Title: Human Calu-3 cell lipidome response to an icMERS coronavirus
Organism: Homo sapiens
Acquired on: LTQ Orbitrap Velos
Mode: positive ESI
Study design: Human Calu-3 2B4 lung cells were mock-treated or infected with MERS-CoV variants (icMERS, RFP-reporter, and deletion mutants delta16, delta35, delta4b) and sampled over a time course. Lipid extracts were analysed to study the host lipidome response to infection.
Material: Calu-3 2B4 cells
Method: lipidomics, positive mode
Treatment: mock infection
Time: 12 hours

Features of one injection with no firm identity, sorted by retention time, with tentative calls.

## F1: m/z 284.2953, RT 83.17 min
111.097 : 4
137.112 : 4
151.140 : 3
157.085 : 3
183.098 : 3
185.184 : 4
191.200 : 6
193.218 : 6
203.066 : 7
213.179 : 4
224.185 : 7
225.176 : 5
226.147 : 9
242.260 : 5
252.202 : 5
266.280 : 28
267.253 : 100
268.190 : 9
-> Ion formula probably C18H38NO+. Some main peaks are unassigned, so the spectrum may be mixed.

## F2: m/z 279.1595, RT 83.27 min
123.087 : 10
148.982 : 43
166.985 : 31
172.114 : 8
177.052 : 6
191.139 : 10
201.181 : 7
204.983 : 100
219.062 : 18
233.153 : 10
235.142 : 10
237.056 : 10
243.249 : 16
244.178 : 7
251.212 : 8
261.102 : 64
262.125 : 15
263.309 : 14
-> Composition C16H23O4+; not identified further. A better scan would help confirm this. Some main peaks are unassigned, so the spectrum may be mixed.

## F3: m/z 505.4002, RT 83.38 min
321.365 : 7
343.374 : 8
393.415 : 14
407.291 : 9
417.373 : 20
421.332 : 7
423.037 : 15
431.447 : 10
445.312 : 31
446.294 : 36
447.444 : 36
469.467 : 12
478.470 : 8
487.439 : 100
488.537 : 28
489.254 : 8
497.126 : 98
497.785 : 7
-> Ion formula probably C30H53N2O4+. A better scan would help confirm this. Some main peaks are unassigned, so the spectrum may be mixed.

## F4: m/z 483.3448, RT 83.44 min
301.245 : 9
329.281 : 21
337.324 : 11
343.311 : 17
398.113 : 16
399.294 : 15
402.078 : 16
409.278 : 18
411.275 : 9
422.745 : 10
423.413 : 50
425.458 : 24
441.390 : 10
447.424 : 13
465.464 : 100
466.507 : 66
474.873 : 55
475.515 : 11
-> Ion formula probably C29H48NaO4+. This ion alone may not settle the call.

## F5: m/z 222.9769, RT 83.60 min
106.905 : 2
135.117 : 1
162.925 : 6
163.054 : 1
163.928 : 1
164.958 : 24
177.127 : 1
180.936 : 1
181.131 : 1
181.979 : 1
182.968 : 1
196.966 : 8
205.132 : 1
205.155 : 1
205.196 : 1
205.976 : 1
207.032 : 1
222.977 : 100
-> Likely inorganic or metal-containing ion. (p = 0.80)

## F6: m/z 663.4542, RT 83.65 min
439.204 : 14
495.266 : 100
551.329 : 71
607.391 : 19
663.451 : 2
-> Tentatively Tris(2,4-di-tert-butylphenyl)phosphate, CC(C)(C)c1ccc(OP(=O)(Oc2ccc(C(C)(C)C)cc2C(C)(C)C)Oc2ccc(C(C)(C)C)cc2C(C)(C)C)c(C(C)(C)C)c1 (C42H63O4P, [M+H]+). Class: Organic phosphoric acids and derivatives. (p = 0.54).
Ranked candidates for C42H63O4P [M+H]+: 0.54 Tris(2,4-di-tert-butylphenyl)phosphate, CC(C)(C)c1ccc(OP(=O)(Oc2ccc(C(C)(C)C)cc2C(C)(C)C)Oc2ccc(C(C)(C)C)cc2C(C)(C)C)c(C(C)(C)C)c1 | 0.04 tris(3,5-ditert-butylphenyl) phosphate, CC(C)(C)c1cc(OP(=O)(Oc2cc(C(C)(C)C)cc(C(C)(C)C)c2)Oc2cc(C(C)(C)C)cc(C(C)(C)C)c2)cc(C(C)(C)C)c1 | 0.42 something else
Peak assignments: 439.204 C26H32O4P+ | 495.266 C30H40O4P+ | 551.329 C34H48O4P+ | 607.391 C38H56O4P+ loss of C4H8 | 663.451 C42H64O4P+ (precursor)

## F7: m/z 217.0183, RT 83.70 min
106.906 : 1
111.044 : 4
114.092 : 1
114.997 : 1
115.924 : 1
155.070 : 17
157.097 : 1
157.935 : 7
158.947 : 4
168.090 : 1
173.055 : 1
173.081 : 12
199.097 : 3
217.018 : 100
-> By mass alone: 111.044 C6H7O2+.

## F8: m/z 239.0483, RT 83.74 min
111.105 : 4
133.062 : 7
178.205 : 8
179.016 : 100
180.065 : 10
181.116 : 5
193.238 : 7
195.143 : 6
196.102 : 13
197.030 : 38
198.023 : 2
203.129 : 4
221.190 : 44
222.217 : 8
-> Likely inorganic or metal-containing ion. A better scan would help confirm this. (p = 0.74)
